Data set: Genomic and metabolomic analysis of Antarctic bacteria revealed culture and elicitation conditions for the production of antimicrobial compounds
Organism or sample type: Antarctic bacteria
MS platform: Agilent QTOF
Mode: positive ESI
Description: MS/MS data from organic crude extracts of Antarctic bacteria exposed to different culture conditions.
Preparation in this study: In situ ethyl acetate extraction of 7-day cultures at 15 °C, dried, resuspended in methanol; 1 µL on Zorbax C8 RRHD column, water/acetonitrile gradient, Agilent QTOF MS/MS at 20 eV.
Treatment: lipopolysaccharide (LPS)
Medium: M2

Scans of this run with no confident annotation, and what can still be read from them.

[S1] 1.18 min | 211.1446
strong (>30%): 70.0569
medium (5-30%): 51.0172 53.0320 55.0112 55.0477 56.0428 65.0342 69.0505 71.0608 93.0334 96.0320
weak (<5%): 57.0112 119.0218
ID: Ion formula probably C11H19N2O2+. A better scan would help confirm this. Some main peaks are unassigned, so the spectrum may be mixed.

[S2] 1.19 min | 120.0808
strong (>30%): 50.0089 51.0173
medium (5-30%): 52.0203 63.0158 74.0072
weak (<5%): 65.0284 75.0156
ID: Ion formula probably C8H10N+. Some main peaks are unassigned, so the spectrum may be mixed.

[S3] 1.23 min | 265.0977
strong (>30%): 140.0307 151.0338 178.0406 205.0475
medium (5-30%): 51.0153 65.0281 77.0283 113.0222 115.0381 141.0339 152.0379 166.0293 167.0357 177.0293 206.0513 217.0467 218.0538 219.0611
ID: Ion formula C16H13N2O2+; adduct and structure open. A better scan would help confirm this. Some main peaks are unassigned, so the spectrum may be mixed.

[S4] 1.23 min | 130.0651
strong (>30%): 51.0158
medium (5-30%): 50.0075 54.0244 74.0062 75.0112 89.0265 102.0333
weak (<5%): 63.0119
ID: Ion formula probably C9H8N+. Some main peaks are unassigned, so the spectrum may be mixed.

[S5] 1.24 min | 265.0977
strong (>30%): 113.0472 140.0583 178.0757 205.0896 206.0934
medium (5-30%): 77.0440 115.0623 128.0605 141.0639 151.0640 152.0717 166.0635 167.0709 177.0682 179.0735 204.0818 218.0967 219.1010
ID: Ion formula probably C16H13N2O2+. A better scan would help confirm this.
Assigned peaks: 166.0635 C12H8N+ loss of C4H5NO2 | 177.0682 C14H9+ loss of C2H4N2O2 | 204.0818 C15H10N+ loss of CH3NO2

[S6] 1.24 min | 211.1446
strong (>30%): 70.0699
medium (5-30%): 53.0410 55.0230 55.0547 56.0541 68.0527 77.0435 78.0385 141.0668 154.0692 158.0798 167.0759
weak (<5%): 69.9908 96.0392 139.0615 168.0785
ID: Ion formula C11H19N2O2+; adduct and structure open. A better scan would help confirm this. Some main peaks are unassigned, so the spectrum may be mixed.

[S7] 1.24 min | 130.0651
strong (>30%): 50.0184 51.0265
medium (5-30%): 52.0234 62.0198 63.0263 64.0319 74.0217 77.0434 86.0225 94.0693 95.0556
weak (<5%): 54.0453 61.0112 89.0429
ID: Ion formula C9H8N+; adduct and structure open. Some main peaks are unassigned, so the spectrum may be mixed.

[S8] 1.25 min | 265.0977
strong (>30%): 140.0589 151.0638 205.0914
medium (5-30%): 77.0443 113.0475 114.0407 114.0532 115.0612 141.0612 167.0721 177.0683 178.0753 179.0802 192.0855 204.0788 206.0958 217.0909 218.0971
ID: Ion formula probably C16H13N2O2+. A better scan would help confirm this.

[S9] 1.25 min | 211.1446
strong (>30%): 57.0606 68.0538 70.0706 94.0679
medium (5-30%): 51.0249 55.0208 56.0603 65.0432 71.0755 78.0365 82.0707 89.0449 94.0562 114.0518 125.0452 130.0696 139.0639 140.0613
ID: Ion formula C11H19N2O2+; adduct and structure open. A better scan would help confirm this. Some main peaks are unassigned, so the spectrum may be mixed.

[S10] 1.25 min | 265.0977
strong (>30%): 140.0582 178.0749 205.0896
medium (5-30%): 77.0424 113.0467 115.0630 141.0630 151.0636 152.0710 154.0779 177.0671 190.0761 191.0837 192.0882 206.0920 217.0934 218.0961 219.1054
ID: Likely formula C16H12N2O2 ([M+H]+, ion C16H13N2O2+). A better scan would help confirm this.
Assigned peaks: 191.0837 C15H11+ loss of CH2N2O2

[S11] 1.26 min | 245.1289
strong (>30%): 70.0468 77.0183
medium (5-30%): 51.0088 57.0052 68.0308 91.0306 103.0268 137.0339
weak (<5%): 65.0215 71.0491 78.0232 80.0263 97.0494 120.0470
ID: Ion formula probably C14H17N2O2+. A better scan would help confirm this. Some main peaks are unassigned, so the spectrum may be mixed.

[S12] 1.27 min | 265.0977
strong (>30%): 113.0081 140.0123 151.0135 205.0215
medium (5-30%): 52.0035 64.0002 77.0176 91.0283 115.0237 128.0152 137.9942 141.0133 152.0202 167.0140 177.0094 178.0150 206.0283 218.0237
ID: Ion formula probably C16H13N2O2+. A better scan would help confirm this. Some main peaks are unassigned, so the spectrum may be mixed.

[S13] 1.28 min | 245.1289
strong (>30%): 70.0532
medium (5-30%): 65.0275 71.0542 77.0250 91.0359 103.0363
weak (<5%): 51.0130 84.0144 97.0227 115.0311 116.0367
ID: Likely formula C14H16N2O2 ([M+H]+, ion C14H17N2O2+). A better scan would help confirm this.
Possible structures for C14H16N2O2 [M+H]+ (probability): cyclo(L-Phe-D-Pro), O=C1NC(Cc2ccccc2)C(=O)N2CCCC12: 20% | other: 80%

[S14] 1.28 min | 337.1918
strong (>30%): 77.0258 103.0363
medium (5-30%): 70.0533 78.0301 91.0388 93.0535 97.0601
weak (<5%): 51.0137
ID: By mass alone: 93.0535 C3H9O3+, 91.0388 C3H7O3+.

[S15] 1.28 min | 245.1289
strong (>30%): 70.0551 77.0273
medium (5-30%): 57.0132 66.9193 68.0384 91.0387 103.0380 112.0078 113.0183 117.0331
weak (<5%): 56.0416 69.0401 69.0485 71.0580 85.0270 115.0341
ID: Ion formula probably C14H17N2O2+. A better scan would help confirm this. Some main peaks are unassigned, so the spectrum may be mixed.

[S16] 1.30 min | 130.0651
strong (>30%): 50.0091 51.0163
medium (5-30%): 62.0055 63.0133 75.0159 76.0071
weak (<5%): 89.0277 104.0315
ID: Ion formula probably C9H8N+. Some main peaks are unassigned, so the spectrum may be mixed.

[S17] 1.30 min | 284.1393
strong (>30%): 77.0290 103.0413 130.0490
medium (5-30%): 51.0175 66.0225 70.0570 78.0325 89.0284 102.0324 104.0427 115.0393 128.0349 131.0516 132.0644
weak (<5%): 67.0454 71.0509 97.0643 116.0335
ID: Ion formula C16H18N3O2+; adduct and structure open. A better scan would help confirm this. Some main peaks are unassigned, so the spectrum may be mixed.

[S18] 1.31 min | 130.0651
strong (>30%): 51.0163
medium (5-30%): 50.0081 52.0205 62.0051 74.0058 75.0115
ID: Ion formula probably C9H8N+. Some main peaks are unassigned, so the spectrum may be mixed.

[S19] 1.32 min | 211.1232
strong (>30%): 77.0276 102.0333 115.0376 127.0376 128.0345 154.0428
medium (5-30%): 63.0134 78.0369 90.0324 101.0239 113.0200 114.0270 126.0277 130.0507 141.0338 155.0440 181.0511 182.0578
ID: Ion formula probably C14H15N2+. A better scan would help confirm this. Some main peaks are unassigned, so the spectrum may be mixed.

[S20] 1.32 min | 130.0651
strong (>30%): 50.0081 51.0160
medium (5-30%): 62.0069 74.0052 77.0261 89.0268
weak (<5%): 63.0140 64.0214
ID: Ion formula probably C9H8N+. Some main peaks are unassigned, so the spectrum may be mixed.

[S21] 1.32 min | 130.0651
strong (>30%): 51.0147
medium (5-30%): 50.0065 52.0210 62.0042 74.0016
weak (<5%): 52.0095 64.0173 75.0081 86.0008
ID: Ion formula probably C9H8N+. Some main peaks are unassigned, so the spectrum may be mixed.

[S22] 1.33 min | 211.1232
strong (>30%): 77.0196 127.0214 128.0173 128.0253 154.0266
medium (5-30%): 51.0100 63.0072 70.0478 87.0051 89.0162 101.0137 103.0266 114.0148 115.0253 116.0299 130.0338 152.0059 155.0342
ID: Ion formula probably C14H15N2+. A better scan would help confirm this. Some main peaks are unassigned, so the spectrum may be mixed.

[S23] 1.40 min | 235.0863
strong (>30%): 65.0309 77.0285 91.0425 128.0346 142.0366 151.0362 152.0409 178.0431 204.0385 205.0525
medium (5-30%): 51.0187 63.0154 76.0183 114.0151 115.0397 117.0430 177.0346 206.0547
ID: Ion formula probably C15H11N2O+. A better scan would help confirm this. Some main peaks are unassigned, so the spectrum may be mixed.

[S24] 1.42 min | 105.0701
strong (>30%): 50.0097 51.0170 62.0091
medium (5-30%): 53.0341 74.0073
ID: Ion formula C8H9+; adduct and structure open. Some main peaks are unassigned, so the spectrum may be mixed.

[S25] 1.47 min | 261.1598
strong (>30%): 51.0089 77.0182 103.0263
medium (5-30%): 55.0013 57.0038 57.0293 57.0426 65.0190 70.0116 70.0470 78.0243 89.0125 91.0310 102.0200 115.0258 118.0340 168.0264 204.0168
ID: Ion formula probably C15H21N2O2+. A better scan would help confirm this. Some main peaks are unassigned, so the spectrum may be mixed.
